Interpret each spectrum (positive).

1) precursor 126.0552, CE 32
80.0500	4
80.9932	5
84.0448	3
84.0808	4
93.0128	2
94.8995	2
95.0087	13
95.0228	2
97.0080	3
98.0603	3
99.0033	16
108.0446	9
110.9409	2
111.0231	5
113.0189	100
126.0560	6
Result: Tentative composition C6H8NO2+. May be an in-source fragment. Some main peaks are unassigned, so the spectrum may be mixed. The spectrum may be mixed. Elutes at 10.9 min.

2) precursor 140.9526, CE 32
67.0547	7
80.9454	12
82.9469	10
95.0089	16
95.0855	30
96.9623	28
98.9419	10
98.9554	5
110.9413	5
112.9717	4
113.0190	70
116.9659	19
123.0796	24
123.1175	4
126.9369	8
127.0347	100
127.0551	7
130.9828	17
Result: Formula: undetermined. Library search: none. The spectrum may be mixed. Elutes at 10.9 min.

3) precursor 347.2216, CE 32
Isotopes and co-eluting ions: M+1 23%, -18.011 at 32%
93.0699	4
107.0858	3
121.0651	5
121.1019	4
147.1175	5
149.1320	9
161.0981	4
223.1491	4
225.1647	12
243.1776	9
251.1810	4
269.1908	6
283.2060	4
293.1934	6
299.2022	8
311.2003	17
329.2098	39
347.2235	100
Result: Likely formula C21H30O4 ([M+H]+, ion C21H31O4+). Elutes at 10.9 min.

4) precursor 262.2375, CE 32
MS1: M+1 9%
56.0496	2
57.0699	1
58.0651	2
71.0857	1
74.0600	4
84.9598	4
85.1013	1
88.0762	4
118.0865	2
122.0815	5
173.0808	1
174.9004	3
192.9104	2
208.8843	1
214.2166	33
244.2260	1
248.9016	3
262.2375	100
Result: [M+H]+ of C14H31NO3; a weak lead is N,N-bis(2-hydroxyethyl)decan-1-amine oxide, CCCCCCCCCC[N+]([O-])(CCO)CCO or something close to it. Elutes at 10.9 min.
Ranked candidates for C14H31NO3 [M+H]+: 0.62 N,N-bis(2-hydroxyethyl)decan-1-amine oxide, CCCCCCCCCC[N+]([O-])(CCO)CCO; 0.38 something else
Fragment ions: 262.2375: C14H32NO3+ precursor; 214.2166: C13H28NO+ loss of CH4O2; 122.0815: C4H12NO3+; 118.0865: C5H12NO2+; 88.0762: C4H10NO+; 74.0600: C3H8NO+; 58.0651: C3H8N+; 56.0496: C3H6N+

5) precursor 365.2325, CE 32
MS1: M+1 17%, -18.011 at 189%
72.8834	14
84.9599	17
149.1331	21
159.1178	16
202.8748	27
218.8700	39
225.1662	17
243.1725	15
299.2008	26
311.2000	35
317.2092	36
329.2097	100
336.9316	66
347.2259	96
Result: Composition C21H33O5+; not identified further. A better scan would help confirm this. Elutes at 10.9 min.

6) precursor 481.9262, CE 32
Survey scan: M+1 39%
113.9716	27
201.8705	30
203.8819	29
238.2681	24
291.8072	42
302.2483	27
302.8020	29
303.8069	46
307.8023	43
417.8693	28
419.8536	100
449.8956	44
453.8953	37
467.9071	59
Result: Likely inorganic or metal-containing ion. Elutes at 10.9 min.

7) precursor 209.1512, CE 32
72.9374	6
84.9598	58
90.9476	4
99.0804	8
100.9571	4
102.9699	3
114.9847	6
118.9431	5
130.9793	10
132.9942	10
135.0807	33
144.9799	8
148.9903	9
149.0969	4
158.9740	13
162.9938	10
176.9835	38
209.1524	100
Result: Low-mass fragments fit 135.0807 C9H11O+, 99.0804 C6H11O+. Formula: undetermined. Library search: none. The spectrum may be mixed. Elutes at 10.9 min.

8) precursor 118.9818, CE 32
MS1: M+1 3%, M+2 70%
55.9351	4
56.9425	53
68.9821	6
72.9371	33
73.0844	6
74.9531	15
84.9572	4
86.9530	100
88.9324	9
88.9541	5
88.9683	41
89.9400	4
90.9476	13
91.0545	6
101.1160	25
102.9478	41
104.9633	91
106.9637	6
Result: Likely inorganic or metal-containing ion. Elutes at 10.9 min.

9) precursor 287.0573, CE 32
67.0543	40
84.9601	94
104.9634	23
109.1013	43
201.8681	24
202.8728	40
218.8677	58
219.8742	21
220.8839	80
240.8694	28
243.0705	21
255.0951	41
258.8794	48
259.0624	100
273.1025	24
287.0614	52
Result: Likely inorganic or metal-containing ion. The spectrum may be mixed. Elutes at 10.9 min.

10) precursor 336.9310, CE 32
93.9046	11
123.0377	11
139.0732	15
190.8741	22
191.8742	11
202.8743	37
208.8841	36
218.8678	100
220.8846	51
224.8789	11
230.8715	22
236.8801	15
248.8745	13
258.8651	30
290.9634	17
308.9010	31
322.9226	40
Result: Likely inorganic or metal-containing ion. The spectrum may be mixed. Elutes at 10.9 min.

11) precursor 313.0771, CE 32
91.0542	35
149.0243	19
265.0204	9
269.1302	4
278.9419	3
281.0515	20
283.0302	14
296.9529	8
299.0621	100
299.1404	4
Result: Low-mass fragments fit 91.0542 C7H7+. Often a marker: 91.0542 (benzyl or tropylium); isomers are possible. Formula: undetermined. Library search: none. The spectrum may be mixed. Elutes at 10.9 min.

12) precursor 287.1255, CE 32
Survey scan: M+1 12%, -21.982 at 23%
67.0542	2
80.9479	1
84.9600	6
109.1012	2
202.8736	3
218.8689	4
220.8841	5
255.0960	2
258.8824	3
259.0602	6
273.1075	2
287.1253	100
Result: Composition C15H20NaO4+; not identified further. This ion alone may not settle the call. Elutes at 11.0 min.

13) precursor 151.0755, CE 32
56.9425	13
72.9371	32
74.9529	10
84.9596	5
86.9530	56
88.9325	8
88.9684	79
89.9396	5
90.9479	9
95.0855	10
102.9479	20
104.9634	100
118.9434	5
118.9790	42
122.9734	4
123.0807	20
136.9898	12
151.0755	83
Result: Tentative composition C9H11O2+. May be an in-source fragment. Some main peaks are unassigned, so the spectrum may be mixed. The spectrum may be mixed. Elutes at 11.0 min.

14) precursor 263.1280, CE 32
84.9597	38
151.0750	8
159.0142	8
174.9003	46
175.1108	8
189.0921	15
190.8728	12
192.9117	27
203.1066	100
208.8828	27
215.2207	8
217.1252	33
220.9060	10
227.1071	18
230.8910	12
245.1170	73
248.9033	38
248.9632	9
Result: Neutral losses: H2O to 245.1170, C2H4O2 to 203.1066. Formula: undetermined. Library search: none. The spectrum may be mixed. Elutes at 11.0 min.

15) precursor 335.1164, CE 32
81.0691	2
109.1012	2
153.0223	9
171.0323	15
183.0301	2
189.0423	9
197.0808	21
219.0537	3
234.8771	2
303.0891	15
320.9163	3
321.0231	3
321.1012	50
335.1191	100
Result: Formula candidates: C14H23O7S+, score 0.29. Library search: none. The spectrum may be mixed. Elutes at 11.0 min.

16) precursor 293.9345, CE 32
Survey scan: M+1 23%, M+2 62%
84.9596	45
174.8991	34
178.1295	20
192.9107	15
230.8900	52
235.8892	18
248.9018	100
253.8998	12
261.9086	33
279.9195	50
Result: Likely inorganic or metal-containing ion. Elutes at 11.0 min.

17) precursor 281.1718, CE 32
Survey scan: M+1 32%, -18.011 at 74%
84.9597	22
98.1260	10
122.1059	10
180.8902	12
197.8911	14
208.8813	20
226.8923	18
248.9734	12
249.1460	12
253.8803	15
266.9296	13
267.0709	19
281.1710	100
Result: Tentative composition C20H23O+. The selected precursor is its M+2 isotope peak. Elutes at 11.0 min.

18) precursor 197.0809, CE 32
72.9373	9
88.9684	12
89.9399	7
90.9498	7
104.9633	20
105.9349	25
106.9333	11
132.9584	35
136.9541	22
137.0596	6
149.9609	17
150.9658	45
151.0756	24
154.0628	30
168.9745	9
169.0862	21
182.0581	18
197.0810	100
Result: Likely formula C10H12O4 ([M+H]+, ion C10H13O4+). The spectrum may be mixed. Elutes at 11.0 min.

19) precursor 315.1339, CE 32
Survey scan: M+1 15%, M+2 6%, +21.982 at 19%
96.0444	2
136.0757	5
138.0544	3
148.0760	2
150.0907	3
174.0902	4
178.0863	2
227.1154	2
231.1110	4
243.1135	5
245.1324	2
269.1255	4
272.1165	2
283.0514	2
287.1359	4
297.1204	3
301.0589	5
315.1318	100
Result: Low-mass fragments fit 136.0757 C8H10NO+, 96.0444 C5H6NO+. Often a marker: 136.0757 (tyrosine immonium); isomers are possible. Formula: undetermined. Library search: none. Elutes at 11.1 min.

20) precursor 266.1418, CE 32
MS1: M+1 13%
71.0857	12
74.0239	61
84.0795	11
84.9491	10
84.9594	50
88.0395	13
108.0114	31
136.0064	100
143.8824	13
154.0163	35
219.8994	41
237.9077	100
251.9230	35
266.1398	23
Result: Low-mass fragments fit 88.0395 C3H6NO2+, 74.0239 C2H4NO2+, 71.0857 C5H11+. Formula: undetermined. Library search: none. Elutes at 11.1 min.

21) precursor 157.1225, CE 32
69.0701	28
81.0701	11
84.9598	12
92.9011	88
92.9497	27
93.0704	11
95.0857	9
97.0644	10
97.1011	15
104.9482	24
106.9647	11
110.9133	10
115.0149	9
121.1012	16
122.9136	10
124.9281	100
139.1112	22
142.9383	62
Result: Likely formula C9H16O2 ([M+H]+, ion C9H17O2+). Some main peaks are unassigned, so the spectrum may be mixed. The spectrum may be mixed. Elutes at 11.1 min.

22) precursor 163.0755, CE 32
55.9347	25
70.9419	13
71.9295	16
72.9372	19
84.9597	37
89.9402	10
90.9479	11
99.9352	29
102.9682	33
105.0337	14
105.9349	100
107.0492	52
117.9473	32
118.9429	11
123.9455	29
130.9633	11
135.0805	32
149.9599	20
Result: Likely inorganic or metal-containing ion. The spectrum may be mixed. Elutes at 11.1 min.

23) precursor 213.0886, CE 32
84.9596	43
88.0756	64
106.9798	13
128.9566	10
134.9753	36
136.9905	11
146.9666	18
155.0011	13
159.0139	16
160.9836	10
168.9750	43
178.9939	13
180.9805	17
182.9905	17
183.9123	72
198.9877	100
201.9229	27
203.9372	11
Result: Low-mass fragments fit 88.0756 C4H10NO+. Formula: undetermined. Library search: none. The spectrum may be mixed. Elutes at 11.1 min.

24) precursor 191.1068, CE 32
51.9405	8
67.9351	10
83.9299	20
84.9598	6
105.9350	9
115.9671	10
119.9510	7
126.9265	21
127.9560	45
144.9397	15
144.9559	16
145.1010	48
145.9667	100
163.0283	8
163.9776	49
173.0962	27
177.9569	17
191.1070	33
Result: Tentative composition C12H15O2+. Some main peaks are unassigned, so the spectrum may be mixed. The spectrum may be mixed. Elutes at 11.1 min.

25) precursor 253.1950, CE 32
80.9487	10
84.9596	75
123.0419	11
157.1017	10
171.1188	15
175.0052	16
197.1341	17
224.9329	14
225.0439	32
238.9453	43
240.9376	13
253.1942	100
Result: Composition C19H25+; not identified further. This ion alone may not settle the call. The spectrum may be mixed. Elutes at 11.1 min.

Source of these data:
Species: Homo sapiens
Acquired on: Thermo Q Exactive HF-X Orbitrap
Material: NIST SRM 1950 blood plasma
Run type: standard
Sample: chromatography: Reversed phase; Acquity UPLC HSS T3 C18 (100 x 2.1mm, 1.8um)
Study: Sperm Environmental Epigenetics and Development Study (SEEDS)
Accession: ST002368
